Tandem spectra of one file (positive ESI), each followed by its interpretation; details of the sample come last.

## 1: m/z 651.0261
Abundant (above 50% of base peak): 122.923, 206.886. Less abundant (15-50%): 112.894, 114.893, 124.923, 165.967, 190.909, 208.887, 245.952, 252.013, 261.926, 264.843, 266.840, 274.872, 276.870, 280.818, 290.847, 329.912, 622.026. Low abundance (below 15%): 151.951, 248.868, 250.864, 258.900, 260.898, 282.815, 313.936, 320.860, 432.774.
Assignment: Reads as inorganic or metal-containing ion. Eluted at 0.2 min.

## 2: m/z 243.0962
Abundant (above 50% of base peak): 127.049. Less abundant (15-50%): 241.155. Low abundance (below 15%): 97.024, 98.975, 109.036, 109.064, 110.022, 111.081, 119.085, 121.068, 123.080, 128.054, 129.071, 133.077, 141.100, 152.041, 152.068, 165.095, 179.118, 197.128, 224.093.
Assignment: Fragments with one fitting formula: 127.049 C5H7N2O2+, 109.064 C7H9O+. No confident formula. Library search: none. Eluted at 0.5 min.

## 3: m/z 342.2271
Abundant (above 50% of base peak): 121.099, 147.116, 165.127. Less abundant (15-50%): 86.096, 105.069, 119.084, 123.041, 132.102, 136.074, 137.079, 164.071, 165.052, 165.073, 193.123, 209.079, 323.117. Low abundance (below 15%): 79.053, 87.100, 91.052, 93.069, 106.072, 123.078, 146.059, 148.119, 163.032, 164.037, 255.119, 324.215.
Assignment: Mass differences fit H2O to 324.215. Fragments with one fitting formula: 165.127 C11H17O+, 147.116 C11H15+, 105.069 C8H9+, 93.069 C7H9+, 86.096 C5H12N+. Commonly read as 86.096 (leucine or isoleucine immonium), though other structures fit. No confident formula. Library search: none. Eluted at 4.2 min.

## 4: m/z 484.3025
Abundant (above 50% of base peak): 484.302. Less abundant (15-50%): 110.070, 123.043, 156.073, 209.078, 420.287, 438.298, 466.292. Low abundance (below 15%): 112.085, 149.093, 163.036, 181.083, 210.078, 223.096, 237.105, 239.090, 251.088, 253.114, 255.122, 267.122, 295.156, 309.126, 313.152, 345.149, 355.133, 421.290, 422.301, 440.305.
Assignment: No confident formula. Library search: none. Eluted at 4.4 min.

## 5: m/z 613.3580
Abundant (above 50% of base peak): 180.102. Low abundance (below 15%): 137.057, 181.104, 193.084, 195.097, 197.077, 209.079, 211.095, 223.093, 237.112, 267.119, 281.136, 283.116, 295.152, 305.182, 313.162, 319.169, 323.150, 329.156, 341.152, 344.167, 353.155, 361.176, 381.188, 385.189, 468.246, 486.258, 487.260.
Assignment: Tentative composition C33H49N4O7+. This scan alone may not settle the call. Eluted at 5.2 min.

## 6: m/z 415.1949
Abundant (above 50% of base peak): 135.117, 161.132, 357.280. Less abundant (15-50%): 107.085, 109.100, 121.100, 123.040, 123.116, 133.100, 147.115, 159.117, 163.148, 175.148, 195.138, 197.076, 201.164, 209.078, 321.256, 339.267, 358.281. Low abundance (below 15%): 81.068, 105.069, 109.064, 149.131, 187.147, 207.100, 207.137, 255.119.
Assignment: Fragments with one fitting formula: 163.148 C12H19+, 161.132 C12H17+, 149.131 C11H17+, 135.117 C10H15+, 133.100 C10H13+, 123.116 C9H15+, 109.100 C8H13+, 109.064 C7H9O+, 107.085 C8H11+, 105.069 C8H9+. No confident formula. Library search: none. Eluted at 7.5 min.

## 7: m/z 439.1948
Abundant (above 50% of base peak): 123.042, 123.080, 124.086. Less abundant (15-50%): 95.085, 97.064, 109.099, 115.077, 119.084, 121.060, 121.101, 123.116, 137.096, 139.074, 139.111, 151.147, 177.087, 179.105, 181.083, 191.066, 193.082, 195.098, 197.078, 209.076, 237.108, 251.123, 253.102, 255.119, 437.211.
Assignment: Fragments with one fitting formula: 151.147 C11H19+, 139.111 C9H15O+, 124.086 C6H10N3+, 123.116 C9H15+, 97.064 C6H9O+, 95.085 C7H11+. No confident formula. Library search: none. Eluted at 10.7 min.

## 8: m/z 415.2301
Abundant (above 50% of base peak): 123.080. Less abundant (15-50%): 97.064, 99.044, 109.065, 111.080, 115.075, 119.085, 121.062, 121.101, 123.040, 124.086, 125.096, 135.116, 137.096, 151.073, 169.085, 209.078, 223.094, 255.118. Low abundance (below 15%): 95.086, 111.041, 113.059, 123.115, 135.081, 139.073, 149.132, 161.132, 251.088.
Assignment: Likely formula C21H34O8 ([M+H]+, ion C21H35O8+). This scan alone may not settle the call. Eluted at 10.9 min.
Peak assignments: 97.064: C6H9O+ | 99.044: C5H7O2+ | 109.065: C7H9O+ | 111.080: C7H11O+ | 113.059: C6H9O2+ | 115.075: C6H11O2+ | 119.085: C9H11+ | 125.096: C8H13O+ | 135.116: C10H15+ | 137.096: C9H13O+ | 149.132: C11H17+ | 151.073: C9H11O2+ | 161.132: C12H17+ | 169.085: C9H13O3+ | 223.094: C12H15O4+ (loss of C9H20O4)

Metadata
Source given for the study: Homo sapiens
Instrument: maXis
Extract: ethanol
Method: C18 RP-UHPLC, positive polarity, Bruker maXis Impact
Data set: CIAO C18-LC-MS/MS Positive Polarity
Keywords: fecal, plasma, food
